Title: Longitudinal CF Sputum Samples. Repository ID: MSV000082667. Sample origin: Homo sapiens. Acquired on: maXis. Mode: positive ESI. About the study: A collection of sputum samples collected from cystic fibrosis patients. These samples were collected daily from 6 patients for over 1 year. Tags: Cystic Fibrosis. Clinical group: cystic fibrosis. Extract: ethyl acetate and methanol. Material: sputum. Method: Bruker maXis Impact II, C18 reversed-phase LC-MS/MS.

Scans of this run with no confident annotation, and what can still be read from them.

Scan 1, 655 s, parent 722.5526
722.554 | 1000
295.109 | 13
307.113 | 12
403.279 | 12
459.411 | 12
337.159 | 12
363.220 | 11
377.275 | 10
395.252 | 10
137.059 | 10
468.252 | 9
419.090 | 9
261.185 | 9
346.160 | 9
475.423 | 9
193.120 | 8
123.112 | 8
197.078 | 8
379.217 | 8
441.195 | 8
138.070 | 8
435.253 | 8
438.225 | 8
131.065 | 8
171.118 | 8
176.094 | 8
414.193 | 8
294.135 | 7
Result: Tentative composition C40H77NNaO8+. This scan alone may not settle the call.

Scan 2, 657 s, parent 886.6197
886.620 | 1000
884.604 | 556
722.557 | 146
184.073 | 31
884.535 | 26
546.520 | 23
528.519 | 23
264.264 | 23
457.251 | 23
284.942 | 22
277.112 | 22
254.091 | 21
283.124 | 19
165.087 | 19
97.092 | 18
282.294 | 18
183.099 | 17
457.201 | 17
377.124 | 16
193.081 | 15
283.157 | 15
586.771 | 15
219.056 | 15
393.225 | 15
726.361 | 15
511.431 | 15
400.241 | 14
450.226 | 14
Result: Ion formula C46H89NNaO13+; adduct and structure open. Another ion of the same compound would help confirm this.

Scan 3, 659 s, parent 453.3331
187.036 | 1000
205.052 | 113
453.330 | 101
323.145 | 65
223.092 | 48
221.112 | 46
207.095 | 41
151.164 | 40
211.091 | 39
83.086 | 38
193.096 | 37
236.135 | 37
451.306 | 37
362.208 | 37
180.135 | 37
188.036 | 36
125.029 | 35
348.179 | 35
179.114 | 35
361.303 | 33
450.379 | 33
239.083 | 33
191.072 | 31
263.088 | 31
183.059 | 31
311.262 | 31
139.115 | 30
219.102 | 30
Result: Tentative composition C28H46NaO3+. Another ion of the same compound would help confirm this. (p = 0.74).
Fragment ions: 187.036 = C9H8NaO3+; 453.330 = C28H46NaO3+ (precursor)

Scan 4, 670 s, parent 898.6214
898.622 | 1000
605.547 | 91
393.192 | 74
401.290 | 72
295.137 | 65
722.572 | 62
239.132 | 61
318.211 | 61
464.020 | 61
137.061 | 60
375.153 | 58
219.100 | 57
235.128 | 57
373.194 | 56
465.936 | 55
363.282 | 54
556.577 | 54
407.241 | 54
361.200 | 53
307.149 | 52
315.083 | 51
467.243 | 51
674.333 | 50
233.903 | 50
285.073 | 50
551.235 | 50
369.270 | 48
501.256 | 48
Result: Likely the lipid Hex2Cer 35:1;O2 (C47H89NO13, [M+Na]+). Another ion of the same compound would help confirm this. (p = 0.87).
Fragment ions: 219.100 = C13H15O3+; 295.137 = C12H23O8+; 361.200 = C21H29O5+; 373.194 = C29H25+; 375.153 = C16H25NO9+•; 393.192 = C24H27NO4+•; 401.290 = C22H41O6+; 407.241 = C23H35O6+; 556.577 = C37H75NNa+; 722.572 = C46H76NO5+; 898.622 = C47H89NNaO13+ (precursor)

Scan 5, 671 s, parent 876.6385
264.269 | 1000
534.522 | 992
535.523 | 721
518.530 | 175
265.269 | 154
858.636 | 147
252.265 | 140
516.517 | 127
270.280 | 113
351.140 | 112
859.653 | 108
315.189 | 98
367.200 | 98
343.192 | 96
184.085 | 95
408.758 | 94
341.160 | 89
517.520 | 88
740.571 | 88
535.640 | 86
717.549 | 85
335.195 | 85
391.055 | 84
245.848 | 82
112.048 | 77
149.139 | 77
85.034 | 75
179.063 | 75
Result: Ion formula C47H90NO13+; adduct and structure open.

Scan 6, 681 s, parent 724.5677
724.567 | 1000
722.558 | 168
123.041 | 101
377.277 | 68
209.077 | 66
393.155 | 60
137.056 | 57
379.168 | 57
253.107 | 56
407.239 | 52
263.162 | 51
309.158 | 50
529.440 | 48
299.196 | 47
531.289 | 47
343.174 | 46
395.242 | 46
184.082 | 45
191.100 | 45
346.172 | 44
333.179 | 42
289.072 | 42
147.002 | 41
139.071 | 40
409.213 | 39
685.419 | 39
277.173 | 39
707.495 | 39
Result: Ion formula C40H79NNaO8+; adduct and structure open. Another ion of the same compound would help confirm this.

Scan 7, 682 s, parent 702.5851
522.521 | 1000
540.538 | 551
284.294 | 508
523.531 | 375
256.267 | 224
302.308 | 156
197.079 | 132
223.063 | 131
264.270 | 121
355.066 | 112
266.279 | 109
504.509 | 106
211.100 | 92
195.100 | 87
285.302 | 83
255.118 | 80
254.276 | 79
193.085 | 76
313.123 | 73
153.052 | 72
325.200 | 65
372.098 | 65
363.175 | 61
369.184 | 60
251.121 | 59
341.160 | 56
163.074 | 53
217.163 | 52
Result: Ion formula C40H80NO8+; adduct and structure open.

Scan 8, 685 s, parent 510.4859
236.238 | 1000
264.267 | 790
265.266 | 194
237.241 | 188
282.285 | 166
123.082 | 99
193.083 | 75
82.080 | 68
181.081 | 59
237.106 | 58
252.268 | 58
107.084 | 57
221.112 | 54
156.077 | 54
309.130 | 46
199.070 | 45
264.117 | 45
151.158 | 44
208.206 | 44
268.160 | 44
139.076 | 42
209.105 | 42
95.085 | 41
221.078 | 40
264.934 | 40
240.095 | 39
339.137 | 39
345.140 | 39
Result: Likely the lipid Cer 32:1;O2 (C32H63NO3, [M+H]+). (p = 0.74).
Fragment ions: 95.085 = C7H11+; 208.206 = C14H26N+; 236.238 = C16H30N+; 252.268 = C17H34N+; 264.267 = C18H34N+

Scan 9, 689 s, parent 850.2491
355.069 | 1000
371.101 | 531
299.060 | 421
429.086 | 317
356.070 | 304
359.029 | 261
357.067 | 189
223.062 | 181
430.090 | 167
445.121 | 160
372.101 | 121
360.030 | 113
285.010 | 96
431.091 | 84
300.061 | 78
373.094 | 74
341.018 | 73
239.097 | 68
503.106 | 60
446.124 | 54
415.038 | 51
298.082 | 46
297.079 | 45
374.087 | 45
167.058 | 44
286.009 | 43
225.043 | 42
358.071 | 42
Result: Reads as siloxane background ion. (p = 0.95)

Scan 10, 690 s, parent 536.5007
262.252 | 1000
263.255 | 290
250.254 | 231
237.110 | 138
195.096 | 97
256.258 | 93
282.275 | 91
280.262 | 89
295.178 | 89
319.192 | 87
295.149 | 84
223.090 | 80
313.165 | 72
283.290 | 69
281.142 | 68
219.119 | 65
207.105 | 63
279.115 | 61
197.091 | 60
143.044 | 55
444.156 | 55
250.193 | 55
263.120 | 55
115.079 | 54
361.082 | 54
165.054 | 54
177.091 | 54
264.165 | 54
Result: Ion C34H66NO3+, likely [M+H]+ of C34H65NO3; structure open. This scan alone may not settle the call. (p = 0.76).
Fragment ions: 177.091 = C11H13O2+; 262.252 = C18H32N+

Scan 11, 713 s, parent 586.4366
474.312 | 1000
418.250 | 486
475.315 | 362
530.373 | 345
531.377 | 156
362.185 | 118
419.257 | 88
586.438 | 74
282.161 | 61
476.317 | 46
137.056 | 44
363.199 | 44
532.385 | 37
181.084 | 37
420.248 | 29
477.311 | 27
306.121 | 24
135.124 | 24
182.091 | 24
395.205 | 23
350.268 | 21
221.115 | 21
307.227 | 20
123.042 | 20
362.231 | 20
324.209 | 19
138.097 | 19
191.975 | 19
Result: Tentative composition C38H56N3O2+. This scan alone may not settle the call. (p = 0.77).
Fragment ions: 362.185 = C22H24N3O2+; 474.312 = C30H40N3O2+; 530.373 = C34H48N3O2+; 586.438 = C38H56N3O2+ (precursor)

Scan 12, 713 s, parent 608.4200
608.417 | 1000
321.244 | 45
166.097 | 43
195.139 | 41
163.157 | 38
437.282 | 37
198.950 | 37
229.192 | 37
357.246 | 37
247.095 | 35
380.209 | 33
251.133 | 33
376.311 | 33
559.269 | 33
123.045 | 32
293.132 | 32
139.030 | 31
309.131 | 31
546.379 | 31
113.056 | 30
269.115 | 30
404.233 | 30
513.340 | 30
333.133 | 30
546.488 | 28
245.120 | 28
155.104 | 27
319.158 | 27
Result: Tentative composition C36H60NNaO3P+. Another ion of the same compound would help confirm this.

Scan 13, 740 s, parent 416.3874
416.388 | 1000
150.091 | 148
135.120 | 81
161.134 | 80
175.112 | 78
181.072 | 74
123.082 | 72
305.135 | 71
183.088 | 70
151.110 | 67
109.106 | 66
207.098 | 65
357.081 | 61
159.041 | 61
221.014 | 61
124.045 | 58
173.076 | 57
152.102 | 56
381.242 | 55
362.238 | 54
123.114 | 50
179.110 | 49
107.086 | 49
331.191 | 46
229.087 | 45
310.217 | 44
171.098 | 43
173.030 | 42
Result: Tentative composition C28H50NO+.

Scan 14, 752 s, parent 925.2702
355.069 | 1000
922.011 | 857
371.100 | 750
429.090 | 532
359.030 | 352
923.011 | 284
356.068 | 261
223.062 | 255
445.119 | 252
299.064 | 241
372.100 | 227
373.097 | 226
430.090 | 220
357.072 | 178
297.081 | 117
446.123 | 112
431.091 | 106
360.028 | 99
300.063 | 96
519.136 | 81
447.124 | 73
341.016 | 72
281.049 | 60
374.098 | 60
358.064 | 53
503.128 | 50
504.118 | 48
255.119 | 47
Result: Reads as siloxane background ion. (p = 0.95)

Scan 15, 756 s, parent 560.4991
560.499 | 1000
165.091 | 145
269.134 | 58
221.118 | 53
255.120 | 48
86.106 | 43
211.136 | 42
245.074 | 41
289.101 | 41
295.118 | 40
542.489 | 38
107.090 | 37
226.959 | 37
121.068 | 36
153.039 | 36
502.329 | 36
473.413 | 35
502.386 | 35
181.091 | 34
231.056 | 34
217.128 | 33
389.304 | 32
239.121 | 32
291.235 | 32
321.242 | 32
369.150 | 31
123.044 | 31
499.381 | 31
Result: Ion formula C34H67NNaO3+; adduct and structure open. Another ion of the same compound would help confirm this.

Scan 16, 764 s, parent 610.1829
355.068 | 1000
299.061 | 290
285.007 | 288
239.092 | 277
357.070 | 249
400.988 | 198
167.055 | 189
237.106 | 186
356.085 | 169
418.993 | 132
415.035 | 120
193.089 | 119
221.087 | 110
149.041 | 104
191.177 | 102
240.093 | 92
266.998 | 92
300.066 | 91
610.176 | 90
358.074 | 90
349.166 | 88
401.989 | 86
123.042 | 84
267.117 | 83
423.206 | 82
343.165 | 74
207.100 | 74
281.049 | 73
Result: Reads as siloxane background ion. This scan alone may not settle the call. (p = 0.93)

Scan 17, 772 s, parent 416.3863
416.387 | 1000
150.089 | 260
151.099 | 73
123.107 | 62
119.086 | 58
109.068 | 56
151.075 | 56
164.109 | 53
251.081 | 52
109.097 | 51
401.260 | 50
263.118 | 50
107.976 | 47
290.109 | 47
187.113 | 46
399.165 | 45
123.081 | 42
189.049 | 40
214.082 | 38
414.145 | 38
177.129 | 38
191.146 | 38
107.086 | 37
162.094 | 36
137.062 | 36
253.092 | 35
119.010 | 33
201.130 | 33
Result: Tentative composition C28H50NO+. This scan alone may not settle the call.

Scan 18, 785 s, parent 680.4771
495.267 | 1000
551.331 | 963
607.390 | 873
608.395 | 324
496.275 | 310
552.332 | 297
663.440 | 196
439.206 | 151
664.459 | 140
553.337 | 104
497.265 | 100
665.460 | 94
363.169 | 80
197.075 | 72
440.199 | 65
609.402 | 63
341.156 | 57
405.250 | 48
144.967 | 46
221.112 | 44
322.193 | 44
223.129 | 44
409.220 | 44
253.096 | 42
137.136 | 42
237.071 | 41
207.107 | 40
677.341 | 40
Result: Tentative composition C42H67NO4P+. This scan alone may not settle the call.

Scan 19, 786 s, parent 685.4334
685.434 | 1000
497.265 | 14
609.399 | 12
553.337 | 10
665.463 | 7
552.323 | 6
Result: Tentative composition C42H63NaO4P+. Another ion of the same compound would help confirm this.
